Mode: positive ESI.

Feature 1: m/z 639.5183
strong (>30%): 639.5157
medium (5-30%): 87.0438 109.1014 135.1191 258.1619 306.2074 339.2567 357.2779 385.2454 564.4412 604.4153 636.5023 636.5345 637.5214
Small ions: 109.1014 C8H13+, 87.0438 C4H7O2+. Retention time: 815 s.

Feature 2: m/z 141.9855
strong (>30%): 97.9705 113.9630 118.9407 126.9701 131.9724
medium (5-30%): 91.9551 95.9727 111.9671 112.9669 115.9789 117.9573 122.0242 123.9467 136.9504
Likely inorganic or metal-containing ion. (p = 0.65). Retention time: 901 s.

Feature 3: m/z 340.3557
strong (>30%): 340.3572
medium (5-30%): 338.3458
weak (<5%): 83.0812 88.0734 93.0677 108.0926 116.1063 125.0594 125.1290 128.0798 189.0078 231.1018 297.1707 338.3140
Small ions: 125.0594 C7H9O2+, 116.1063 C6H14NO+. Retention time: 705 s.

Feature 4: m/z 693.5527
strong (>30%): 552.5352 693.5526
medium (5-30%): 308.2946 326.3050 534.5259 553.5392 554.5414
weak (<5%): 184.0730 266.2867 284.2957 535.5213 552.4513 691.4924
Best ion formula, uncertain: C37H78N2O7P+. (p = 0.53). Retention time: 704 s.
Fragment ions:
m/z 693.5526 C37H78N2O7P+ (precursor)
m/z 326.3050 C20H40NO2+
m/z 308.2946 C20H38NO+

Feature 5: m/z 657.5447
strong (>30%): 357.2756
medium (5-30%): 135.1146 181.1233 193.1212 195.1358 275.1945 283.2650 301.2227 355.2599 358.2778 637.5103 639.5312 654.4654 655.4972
C42H73O5+; most likely C42H72O5 as [M+H]+. No structure assigned. Class: Steroids and steroid derivatives. (p = 0.77). Retention time: 734 s.
Fragment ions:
m/z 639.5312 C42H71O4+ (loss of H2O)
m/z 357.2756 C24H37O2+
m/z 355.2599 C24H35O2+
m/z 193.1212 C12H17O2+
Chance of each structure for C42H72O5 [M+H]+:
CCCCCCCCC=CCCCCCCCC(=O)OC1CCC2(C)C(C1)CC(O)C1C2CCC2(C)C(C(C)CCC(=O)O)CCC12 (in silico) 11%
CCCCCCCCC=CCCCCCCCC(=O)OC1CCC2(C)C(CCC3C2CC(O)C2(C)C(C(C)CCC(=O)O)CCC32)C1 9%
CCCCCCCCC=CCCCCCCCC(=O)OC1CC2CC(O)CCC2(C)C2CCC3(C)C(C(C)CCC(=O)O)CCC3C12 5%
none of these 75%

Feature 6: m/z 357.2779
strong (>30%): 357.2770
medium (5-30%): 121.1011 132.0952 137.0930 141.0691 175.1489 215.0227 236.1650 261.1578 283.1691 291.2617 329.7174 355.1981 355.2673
Best ion formula, uncertain: C24H37O2+. Possibly formed in the source. Retention time: 737 s.

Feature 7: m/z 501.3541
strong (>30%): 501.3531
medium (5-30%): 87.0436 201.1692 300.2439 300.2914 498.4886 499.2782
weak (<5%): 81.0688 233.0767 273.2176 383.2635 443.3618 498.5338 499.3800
Small ions: 87.0436 C4H7O2+, 81.0688 C6H9+. Retention time: 739 s.

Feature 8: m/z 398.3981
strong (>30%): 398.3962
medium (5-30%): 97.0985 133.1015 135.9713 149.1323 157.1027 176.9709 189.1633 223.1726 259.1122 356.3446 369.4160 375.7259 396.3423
Best ion formula, uncertain: C25H52NO2+. Retention time: 730 s.

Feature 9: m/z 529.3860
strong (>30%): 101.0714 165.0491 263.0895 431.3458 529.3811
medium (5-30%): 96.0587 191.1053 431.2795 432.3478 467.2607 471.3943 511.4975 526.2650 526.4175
No annotation. Retention time: 762 s.

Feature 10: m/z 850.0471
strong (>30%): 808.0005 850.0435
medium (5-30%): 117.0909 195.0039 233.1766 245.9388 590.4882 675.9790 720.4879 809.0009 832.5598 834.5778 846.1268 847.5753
Losses from the precursor: C3H6 to 808.0005. Small ions: 117.0909 C6H13O2+. Retention time: 749 s.

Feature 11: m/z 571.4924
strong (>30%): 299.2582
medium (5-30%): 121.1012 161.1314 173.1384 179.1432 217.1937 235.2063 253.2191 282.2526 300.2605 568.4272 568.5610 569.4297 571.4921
Best ion formula, uncertain: C34H67O6+. Retention time: 674 s.

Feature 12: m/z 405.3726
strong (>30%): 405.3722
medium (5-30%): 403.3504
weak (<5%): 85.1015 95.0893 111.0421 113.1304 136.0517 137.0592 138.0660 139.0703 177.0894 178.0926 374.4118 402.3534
Best ion formula, uncertain: C27H49O2+. A better scan would help confirm this. Retention time: 758 s.

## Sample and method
Organism or sample type: Mus musculus
MS platform: maXis
Material: feces
Treatment: control with PIC
Data set: CalTech murine model autism study
Tags: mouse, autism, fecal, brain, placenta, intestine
